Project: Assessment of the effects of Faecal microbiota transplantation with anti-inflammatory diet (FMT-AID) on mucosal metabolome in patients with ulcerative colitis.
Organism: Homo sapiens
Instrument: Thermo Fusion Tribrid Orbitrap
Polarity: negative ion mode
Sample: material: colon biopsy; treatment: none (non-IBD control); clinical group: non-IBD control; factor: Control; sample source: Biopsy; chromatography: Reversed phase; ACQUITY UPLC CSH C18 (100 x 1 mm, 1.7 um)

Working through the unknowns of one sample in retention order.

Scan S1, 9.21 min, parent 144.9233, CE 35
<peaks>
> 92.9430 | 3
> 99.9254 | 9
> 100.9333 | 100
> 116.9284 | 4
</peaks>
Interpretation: Likely inorganic or metal-containing ion.

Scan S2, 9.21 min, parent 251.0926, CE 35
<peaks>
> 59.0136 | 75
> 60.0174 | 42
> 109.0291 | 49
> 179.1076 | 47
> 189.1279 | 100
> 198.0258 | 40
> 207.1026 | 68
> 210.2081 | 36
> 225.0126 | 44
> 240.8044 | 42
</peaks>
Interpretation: Best ion formula, uncertain: C13H15O5-. Some main peaks are unassigned, so the spectrum may be mixed.

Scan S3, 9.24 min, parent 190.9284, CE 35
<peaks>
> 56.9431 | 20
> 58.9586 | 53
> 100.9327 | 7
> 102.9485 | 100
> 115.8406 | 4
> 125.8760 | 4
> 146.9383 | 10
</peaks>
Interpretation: Likely inorganic or metal-containing ion.

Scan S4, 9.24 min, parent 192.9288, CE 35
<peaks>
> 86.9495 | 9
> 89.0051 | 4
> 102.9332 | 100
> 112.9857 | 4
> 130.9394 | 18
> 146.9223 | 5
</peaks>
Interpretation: Likely inorganic or metal-containing ion. The spectrum may be mixed.

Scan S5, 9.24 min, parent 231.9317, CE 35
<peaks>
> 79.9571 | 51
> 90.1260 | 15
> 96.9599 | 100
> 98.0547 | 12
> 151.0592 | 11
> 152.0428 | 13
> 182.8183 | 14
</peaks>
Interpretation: Likely inorganic or metal-containing ion.

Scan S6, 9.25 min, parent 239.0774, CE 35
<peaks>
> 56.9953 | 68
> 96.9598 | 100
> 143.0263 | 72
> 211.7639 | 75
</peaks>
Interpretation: Best ion formula, uncertain: C8H15O8-. Some main peaks are unassigned, so the spectrum may be mixed.

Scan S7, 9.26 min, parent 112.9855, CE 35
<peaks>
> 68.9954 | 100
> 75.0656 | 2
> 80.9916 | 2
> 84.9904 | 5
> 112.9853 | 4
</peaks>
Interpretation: [M-H]- of C2HF3O2; best candidate, uncertain: Trifluoroacetic acid, O=C(O)C(F)(F)F. Class: Carboxylic acids and derivatives.
Peaks:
68.9954 CF3- (CO2 lost)
84.9904 CF3O- (CO lost)
112.9853 C2F3O2- (precursor)
Structure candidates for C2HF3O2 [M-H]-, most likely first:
Trifluoroacetic acid, O=C(O)C(F)(F)F 60%
something else 40%

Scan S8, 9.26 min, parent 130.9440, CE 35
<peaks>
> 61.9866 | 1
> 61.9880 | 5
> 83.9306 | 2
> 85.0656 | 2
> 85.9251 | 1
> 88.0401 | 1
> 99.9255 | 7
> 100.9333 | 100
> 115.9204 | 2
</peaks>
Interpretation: Likely inorganic or metal-containing ion.

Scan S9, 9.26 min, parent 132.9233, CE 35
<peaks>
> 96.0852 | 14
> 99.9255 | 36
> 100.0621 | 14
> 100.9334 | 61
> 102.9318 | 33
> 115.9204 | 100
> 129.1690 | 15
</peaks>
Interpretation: Likely inorganic or metal-containing ion.

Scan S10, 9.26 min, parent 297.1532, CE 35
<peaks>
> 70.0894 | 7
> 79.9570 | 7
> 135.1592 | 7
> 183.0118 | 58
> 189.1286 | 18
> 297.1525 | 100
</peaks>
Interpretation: Likely C10-LAS, CCCCCCC(CCC)c1ccc(S(=O)(=O)O)cc1 or a close isomer (C16H26O3S, [M-H]-). Class: Benzene and substituted derivatives.
Peaks:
183.0118 C8H7O3S-
189.1286 C13H17O-
297.1525 C16H25O3S- (precursor)
Structure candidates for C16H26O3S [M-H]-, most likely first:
4-decan-3-ylbenzenesulfonic acid, CCCCCCCC(CC)c1ccc(S(=O)(=O)O)cc1 28%
C10-LAS, CCCCCCC(CCC)c1ccc(S(=O)(=O)O)cc1 7%
4-decan-5-ylbenzenesulfonic acid, CCCCCC(CCCC)c1ccc(S(=O)(=O)O)cc1 4%
something else 61%

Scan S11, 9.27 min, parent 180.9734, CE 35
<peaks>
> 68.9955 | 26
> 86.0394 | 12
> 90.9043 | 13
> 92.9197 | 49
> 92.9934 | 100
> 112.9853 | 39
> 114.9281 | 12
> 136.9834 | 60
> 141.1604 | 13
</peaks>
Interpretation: Likely inorganic or metal-containing ion. The spectrum may be mixed.

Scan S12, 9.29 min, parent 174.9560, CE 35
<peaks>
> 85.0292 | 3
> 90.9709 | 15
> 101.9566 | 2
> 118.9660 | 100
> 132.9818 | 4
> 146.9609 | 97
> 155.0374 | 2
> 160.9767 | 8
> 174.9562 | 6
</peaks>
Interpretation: Probably not a sample metabolite as such: calcium adduct ion, CaC3H3O6-.

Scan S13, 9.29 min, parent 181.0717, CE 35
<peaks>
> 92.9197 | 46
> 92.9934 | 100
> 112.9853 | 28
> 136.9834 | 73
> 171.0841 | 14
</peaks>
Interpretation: Best ion formula, uncertain: C6H13O6-. This scan alone may not settle the call. Some main peaks are unassigned, so the spectrum may be mixed.

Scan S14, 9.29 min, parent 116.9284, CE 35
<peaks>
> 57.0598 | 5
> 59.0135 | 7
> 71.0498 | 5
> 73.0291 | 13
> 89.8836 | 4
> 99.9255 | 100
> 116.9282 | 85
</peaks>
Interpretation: Formula: undetermined. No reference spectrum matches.

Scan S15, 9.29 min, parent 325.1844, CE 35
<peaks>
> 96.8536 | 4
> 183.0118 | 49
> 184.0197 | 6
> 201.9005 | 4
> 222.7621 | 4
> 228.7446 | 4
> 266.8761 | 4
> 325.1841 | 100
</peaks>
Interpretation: [M-H]- of C18H30O3S; a weak lead is Dodecylbenzenesulfonic acid, CCCCCCCCCCCCc1ccc(S(=O)(=O)O)cc1 or something close to it. Class: Benzene and substituted derivatives.
Peaks:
183.0118 C8H7O3S-
184.0197 C8H8O3S-•
325.1841 C18H29O3S- (precursor)
Structure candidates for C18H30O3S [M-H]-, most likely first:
Dodecylbenzenesulfonic acid, CCCCCCCCCCCCc1ccc(S(=O)(=O)O)cc1 61%
4-dodecan-3-ylbenzenesulfonic acid, CCCCCCCCCC(CC)c1ccc(S(=O)(=O)O)cc1 11%
something else 28%

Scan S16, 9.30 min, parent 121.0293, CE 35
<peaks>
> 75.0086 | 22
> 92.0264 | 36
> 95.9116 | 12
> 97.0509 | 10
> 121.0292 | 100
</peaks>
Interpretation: Best ion formula, uncertain: C7H5O2-.

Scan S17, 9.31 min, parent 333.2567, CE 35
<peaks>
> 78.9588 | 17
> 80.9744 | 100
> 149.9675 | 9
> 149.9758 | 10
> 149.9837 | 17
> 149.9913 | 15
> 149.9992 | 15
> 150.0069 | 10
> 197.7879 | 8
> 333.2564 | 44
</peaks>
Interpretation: Ranked ion formulas (unconfirmed): C18H38O3P- (31% of fragment height). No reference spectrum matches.

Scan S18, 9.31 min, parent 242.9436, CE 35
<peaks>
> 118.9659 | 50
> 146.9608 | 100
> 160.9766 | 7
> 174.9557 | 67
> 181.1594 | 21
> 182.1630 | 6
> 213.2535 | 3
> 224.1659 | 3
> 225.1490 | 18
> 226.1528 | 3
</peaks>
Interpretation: Likely inorganic or metal-containing ion. This scan alone may not settle the call.

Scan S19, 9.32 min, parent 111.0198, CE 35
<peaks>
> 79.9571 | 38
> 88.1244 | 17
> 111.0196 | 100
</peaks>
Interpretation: Best ion formula, uncertain: C4H3N2O2-. This scan alone may not settle the call.

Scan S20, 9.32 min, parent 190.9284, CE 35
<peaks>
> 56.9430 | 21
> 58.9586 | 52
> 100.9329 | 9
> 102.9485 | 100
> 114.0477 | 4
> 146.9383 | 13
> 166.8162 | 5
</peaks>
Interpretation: Likely inorganic or metal-containing ion.

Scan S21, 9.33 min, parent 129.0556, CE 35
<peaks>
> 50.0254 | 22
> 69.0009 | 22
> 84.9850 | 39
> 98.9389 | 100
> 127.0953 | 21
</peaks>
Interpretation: Best ion formula, uncertain: C6H9O3-. This scan alone may not settle the call. Some main peaks are unassigned, so the spectrum may be mixed.

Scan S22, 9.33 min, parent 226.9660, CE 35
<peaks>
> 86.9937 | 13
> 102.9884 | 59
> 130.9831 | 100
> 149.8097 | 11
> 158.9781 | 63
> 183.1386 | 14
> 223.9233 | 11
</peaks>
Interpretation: Likely inorganic or metal-containing ion. This scan alone may not settle the call.

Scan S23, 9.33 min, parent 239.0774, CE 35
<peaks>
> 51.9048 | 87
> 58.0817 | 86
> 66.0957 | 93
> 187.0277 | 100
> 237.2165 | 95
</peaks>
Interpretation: Ion formula C8H15O8-; adduct and structure open. This scan alone may not settle the call. Some main peaks are unassigned, so the spectrum may be mixed.

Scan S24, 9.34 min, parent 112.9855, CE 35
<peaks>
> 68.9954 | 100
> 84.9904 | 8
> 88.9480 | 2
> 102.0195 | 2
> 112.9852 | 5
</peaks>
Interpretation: Best ion formula, uncertain: C2F3O2-.
Peaks:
68.9954 CF3- (CO2 lost)
84.9904 CF3O- (CO lost)
112.9852 C2F3O2- (precursor)
Structure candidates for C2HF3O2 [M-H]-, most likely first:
Trifluoroacetic acid, O=C(O)C(F)(F)F 49%
something else 51%

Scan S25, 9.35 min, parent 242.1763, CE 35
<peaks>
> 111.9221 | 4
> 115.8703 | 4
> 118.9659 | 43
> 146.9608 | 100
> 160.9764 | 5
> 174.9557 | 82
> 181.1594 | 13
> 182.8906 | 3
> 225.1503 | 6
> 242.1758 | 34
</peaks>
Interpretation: C13H24NO3-; most likely C13H25NO3 as [M-H]-. No structure assigned. Some main peaks are unassigned, so the spectrum may be mixed.

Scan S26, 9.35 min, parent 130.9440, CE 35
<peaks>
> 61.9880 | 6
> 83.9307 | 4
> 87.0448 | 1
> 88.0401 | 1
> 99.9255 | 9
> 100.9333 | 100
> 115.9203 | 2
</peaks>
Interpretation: Likely inorganic or metal-containing ion.

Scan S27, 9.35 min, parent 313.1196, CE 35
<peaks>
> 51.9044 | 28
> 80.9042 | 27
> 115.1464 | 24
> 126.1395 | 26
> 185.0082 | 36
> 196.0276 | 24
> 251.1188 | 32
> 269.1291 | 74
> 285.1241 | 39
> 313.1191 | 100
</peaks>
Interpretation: Best ion formula, uncertain: C17H17N2O4-.
Peaks:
251.1188 C16H15N2O- (CH2O3 lost)
269.1291 C16H17N2O2- (CO2 lost)
285.1241 C16H17N2O3- (CO lost)
313.1191 C17H17N2O4- (precursor)

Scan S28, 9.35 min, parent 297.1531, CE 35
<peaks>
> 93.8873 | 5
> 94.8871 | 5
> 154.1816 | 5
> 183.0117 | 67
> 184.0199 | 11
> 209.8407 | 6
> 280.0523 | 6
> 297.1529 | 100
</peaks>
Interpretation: C16H25O3S-; most likely C16H26O3S as [M-H]-. No structure assigned. Class: Benzene and substituted derivatives. This scan alone may not settle the call.
Peaks:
183.0117 C8H7O3S-
184.0199 C8H8O3S-•
297.1529 C16H25O3S- (precursor)

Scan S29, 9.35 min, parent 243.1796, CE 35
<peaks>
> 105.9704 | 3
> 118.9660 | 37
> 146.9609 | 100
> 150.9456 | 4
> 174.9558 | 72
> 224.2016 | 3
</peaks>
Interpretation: Ion formula C13H24NO3-; adduct and structure open. What was isolated is the M+1 isotope of that ion. The spectrum may be mixed.

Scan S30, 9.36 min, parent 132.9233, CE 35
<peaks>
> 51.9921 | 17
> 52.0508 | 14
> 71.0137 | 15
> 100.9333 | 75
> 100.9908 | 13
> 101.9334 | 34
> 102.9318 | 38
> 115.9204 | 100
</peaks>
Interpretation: Likely inorganic or metal-containing ion.
